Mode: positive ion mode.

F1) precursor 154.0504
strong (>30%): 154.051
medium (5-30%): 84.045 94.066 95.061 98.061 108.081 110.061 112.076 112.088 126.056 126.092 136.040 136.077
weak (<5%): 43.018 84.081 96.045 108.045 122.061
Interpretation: Ion C7H8NO3+, likely [M+H]+ of C7H7NO3; structure open. CE 40.

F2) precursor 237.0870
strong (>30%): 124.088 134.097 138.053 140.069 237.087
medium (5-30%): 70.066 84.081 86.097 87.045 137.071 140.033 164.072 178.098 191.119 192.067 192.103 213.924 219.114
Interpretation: Ion formula probably C11H13N2O4+. This scan alone may not settle the call. CE 30.

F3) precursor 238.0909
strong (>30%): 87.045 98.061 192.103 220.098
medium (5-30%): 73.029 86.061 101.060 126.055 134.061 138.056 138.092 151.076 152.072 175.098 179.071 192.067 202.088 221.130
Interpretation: Small ions: 152.072 C8H10NO2+, 151.076 C9H11O2+, 138.092 C8H12NO+, 138.056 C7H8NO2+, 126.055 C6H8NO2+, 101.060 C5H9O2+, 98.061 C5H8NO+, 87.045 C4H7O2+, 86.061 C4H8NO+, 73.029 C3H5O2+. No formula scored well. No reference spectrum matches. CE 30.

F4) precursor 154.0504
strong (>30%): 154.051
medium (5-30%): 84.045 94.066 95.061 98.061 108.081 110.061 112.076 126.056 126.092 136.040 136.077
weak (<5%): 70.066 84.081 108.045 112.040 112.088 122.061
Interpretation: Ion C7H8NO3+, likely [M+H]+ of C7H7NO3; structure open. CE 40.

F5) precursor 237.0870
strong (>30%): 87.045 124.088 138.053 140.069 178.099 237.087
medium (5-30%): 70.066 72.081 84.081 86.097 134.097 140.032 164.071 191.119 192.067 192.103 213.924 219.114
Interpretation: Ion formula probably C11H13N2O4+. This scan alone may not settle the call. CE 30.

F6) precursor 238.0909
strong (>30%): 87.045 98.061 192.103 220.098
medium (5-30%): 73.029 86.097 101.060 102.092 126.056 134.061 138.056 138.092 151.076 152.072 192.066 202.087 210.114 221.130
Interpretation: Small ions: 152.072 C8H10NO2+, 151.076 C9H11O2+, 138.092 C8H12NO+, 138.056 C7H8NO2+, 126.056 C6H8NO2+, 102.092 C5H12NO+, 101.060 C5H9O2+, 98.061 C5H8NO+, 87.045 C4H7O2+, 86.097 C5H12N+, 73.029 C3H5O2+. No formula scored well. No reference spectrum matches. CE 30.

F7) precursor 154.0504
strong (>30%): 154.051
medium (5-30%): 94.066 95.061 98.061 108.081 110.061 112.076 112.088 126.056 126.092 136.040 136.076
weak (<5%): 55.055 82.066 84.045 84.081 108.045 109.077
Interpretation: Ion C7H8NO3+, likely [M+H]+ of C7H7NO3; structure open. CE 40.

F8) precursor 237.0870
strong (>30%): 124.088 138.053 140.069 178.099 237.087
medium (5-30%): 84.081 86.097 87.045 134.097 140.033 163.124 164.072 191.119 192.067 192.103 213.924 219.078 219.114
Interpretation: Neutral losses: H2O to 219.078. Small ions: 134.097 C9H12N+, 87.045 C4H7O2+, 86.097 C5H12N+, 84.081 C5H10N+. No formula scored well. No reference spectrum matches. CE 30.

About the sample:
Mass spectrometer: Thermo Orbitrap Exploris 480
Material: feces
Extract: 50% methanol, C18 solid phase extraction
Clinical group: healthy control
Sample: chromatography: Reversed phase; CORTECS UPLC T3 (50 x 2.1mm, 1.6um); condition: Control; sample source: Fecal sample
Study: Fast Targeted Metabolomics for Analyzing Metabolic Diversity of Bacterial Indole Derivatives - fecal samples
